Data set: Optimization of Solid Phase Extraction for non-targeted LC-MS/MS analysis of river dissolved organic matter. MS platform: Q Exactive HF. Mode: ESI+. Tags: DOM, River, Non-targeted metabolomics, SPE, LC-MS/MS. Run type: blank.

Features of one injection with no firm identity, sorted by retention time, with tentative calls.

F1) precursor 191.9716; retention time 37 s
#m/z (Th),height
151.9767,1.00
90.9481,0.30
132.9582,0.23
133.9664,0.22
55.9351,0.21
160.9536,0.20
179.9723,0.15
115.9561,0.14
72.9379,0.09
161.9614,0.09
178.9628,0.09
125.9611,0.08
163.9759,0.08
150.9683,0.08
Likely inorganic or metal-containing ion. Estimated probability 0.80.

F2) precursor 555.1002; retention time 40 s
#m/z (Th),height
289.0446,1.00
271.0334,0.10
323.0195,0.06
C18H30NaO14P2+; most likely C9H15O7P as [2M+Na]+. No structure assigned. Likely class: Carboxylic acids and derivatives. This ion alone may not settle the call. Estimated probability 0.80.

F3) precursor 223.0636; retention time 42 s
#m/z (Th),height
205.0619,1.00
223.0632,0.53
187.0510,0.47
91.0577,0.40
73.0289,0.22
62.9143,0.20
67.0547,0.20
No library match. Formula: undetermined. Fragments with one fitting formula: 73.0289 C3H5O2+, 67.0547 C5H7+.
